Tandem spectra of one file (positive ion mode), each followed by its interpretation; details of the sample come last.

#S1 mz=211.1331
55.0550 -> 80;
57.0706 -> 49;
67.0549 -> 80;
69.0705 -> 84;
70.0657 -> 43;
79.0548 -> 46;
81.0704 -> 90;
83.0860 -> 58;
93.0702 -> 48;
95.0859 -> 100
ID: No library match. No confident formula. By mass alone: 95.0859 C7H11+, 93.0702 C7H9+, 83.0860 C6H11+, 81.0704 C6H9+, 79.0548 C6H7+, 69.0705 C5H9+, 67.0549 C5H7+, 57.0706 C4H9+, 55.0550 C4H7+. Retention time: 7 s.

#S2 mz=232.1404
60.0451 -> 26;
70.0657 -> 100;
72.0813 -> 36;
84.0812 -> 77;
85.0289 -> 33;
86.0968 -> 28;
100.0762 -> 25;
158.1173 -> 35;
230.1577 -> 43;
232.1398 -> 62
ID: Ion C8H18N5O3+, likely [M+H]+ of C8H17N5O3; structure open. Class: Carboxylic acids and derivatives. Retention time: 20 s.
Chance of each structure for C8H17N5O3 [M+H]+: Gly-Arg, N=C(N)NCCCC(NC(=O)CN)C(=O)O: 47%; Arginylglycine, N=C(N)NCCCC(N)C(=O)NCC(=O)O: 4%; not listed: 49%
Peaks: 60.0451 C2H6NO+; 70.0657 C4H8N+; 72.0813 C4H10N+; 84.0812 C5H10N+; 85.0289 C4H5O2+; 86.0968 C5H12N+; 100.0762 C5H10NO+; 232.1398 precursor

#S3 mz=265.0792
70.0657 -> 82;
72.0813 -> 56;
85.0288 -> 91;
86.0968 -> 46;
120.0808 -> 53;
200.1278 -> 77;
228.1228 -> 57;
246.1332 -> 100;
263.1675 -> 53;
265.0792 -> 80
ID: Ion formula probably C10H14N2NaO5+. The call may need more than this one scan. Retention time: 32 s.
Chance of each structure for C10H14N2O5 [M+Na]+: Thymidine, Cc1cn(C2CC(O)C(CO)O2)c(=O)[nH]c1=O: 28%; not listed: 72%
Peaks: 70.0657 C4H8N+; 72.0813 C4H10N+; 85.0288 C4H5O2+; 86.0968 C5H12N+; 120.0808 C8H10N+; 265.0792 precursor

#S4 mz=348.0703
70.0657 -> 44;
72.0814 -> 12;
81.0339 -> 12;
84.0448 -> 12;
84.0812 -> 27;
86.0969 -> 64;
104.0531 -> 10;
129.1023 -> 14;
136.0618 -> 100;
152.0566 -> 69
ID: [M+H]+ of C10H14N5O7P; a weak lead is 3'-AMP, Nc1ncnc2c1ncn2C1OC(CO)C(OP(=O)(O)O)C1O or something close to it. Retention time: 46 s.
Chance of each structure for C10H14N5O7P [M+H]+: 2'-Adenylic acid, Nc1ncnc2c1ncn2C1OC(CO)C(O)C1OP(=O)(O)O: 13%; 3'-AMP, Nc1ncnc2c1ncn2C1OC(CO)C(OP(=O)(O)O)C1O: 10%; Nc1ncnc2c1ncn2C1OC(CO)C2OP(O)(O)(O)OC21: 3%; adenosine 5'-monophosphate, Nc1ncnc2c1ncn2C1OC(COP(=O)(O)O)C(O)C1O: 3%; not listed: 71%
Peaks: 70.0657 C4H8N+; 72.0814 C4H10N+; 81.0339 C5H5O+; 84.0448 C4H6NO+; 84.0812 C5H10N+; 86.0969 C5H12N+; 129.1023 C6H13N2O+; 136.0618 C5H6N5+

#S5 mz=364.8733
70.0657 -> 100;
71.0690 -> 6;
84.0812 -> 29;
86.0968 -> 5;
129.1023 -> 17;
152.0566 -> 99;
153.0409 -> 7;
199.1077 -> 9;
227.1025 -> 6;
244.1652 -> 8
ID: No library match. No confident formula. By mass alone: 86.0968 C5H12N+, 84.0812 C5H10N+, 70.0657 C4H8N+. Retention time: 51 s.

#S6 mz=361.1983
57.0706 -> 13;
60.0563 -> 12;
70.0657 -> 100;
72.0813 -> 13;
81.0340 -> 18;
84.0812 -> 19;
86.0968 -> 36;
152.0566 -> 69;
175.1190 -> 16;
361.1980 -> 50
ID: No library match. No confident formula. By mass alone: 86.0968 C5H12N+, 84.0812 C5H10N+, 81.0340 C5H5O+, 72.0813 C4H10N+, 70.0657 C4H8N+, 57.0706 C4H9+. Retention time: 52 s.

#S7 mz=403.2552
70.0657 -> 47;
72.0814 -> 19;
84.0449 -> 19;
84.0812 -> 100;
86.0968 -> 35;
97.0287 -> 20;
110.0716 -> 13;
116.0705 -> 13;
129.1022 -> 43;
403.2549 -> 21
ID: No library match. Formula candidates: C18H35N4O6+ 0.11. By mass alone: 116.0705 C5H10NO2+, 97.0287 C5H5O2+, 86.0968 C5H12N+, 84.0812 C5H10N+, 84.0449 C4H6NO+, 72.0814 C4H10N+, 70.0657 C4H8N+. Retention time: 59 s.

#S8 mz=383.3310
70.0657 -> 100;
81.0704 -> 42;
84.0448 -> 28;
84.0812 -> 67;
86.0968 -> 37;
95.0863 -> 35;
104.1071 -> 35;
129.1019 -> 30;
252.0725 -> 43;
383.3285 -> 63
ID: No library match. No confident formula. By mass alone: 104.1071 C5H14NO+, 95.0863 C7H11+, 86.0968 C5H12N+, 84.0812 C5H10N+, 84.0448 C4H6NO+, 81.0704 C6H9+, 70.0657 C4H8N+. Retention time: 76 s.

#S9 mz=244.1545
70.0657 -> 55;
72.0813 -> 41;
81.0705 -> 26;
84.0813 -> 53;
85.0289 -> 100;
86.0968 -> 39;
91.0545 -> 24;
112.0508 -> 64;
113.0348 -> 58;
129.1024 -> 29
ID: Ion formula probably C12H22NO4+. Retention time: 97 s.
Peaks: 70.0657 C4H8N+; 72.0813 C4H10N+; 81.0705 C6H9+; 84.0813 C5H10N+; 85.0289 C4H5O2+; 86.0968 C5H12N+; 91.0545 C7H7+

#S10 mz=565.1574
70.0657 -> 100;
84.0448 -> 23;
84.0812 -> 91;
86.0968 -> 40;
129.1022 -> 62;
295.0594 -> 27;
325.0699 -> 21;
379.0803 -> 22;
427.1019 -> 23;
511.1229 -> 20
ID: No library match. Formula candidates: C30H26N2NaO8+ 0.20; C26H30ClN2O10+ 0.09. By mass alone: 86.0968 C5H12N+, 84.0812 C5H10N+, 84.0448 C4H6NO+, 70.0657 C4H8N+. Retention time: 134 s.

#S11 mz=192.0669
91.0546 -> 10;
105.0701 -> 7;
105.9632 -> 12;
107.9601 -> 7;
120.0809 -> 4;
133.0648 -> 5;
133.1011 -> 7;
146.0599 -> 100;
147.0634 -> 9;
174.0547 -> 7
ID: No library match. No confident formula. By mass alone: 105.0701 C8H9+, 91.0546 C7H7+. Retention time: 137 s.

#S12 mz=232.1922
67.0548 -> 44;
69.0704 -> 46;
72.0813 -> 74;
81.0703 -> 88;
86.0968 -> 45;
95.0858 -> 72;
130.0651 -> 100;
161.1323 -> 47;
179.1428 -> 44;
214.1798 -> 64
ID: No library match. No confident formula. By mass alone: 161.1323 C12H17+, 86.0968 C5H12N+, 72.0813 C4H10N+, 69.0704 C5H9+. Retention time: 139 s.

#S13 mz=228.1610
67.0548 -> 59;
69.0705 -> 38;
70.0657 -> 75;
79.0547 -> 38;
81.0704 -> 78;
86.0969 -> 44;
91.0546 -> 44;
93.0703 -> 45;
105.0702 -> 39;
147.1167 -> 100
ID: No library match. No confident formula. By mass alone: 93.0703 C7H9+, 86.0969 C5H12N+, 81.0704 C6H9+, 79.0547 C6H7+, 70.0657 C4H8N+, 69.0705 C5H9+, 67.0548 C5H7+. Retention time: 139 s.

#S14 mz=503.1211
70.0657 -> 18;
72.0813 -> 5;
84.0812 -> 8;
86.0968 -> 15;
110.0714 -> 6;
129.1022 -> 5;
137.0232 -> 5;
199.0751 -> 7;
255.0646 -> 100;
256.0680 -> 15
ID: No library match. No confident formula. By mass alone: 110.0714 C5H8N3+, 86.0968 C5H12N+, 84.0812 C5H10N+, 72.0813 C4H10N+, 70.0657 C4H8N+. Retention time: 140 s.

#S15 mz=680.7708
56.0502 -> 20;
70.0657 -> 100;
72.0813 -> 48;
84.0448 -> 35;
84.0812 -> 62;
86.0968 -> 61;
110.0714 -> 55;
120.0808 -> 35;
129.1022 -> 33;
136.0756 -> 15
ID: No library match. No confident formula. By mass alone: 120.0808 C8H10N+, 110.0714 C5H8N3+, 86.0968 C5H12N+, 84.0812 C5H10N+, 84.0448 C4H6NO+, 72.0813 C4H10N+, 70.0657 C4H8N+, 56.0502 C3H6N+. Retention time: 147 s.

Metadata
Organism: Mus musculus
Instrument: Q Exactive Plus
Run details: material: oesophagus; time: 17 days after infection; treatment: infected, vehicle (water); strain: C3H/HeJ; method: C8 column, positive mode, Q Exactive Plus; health: acute Chagas disease
Dataset: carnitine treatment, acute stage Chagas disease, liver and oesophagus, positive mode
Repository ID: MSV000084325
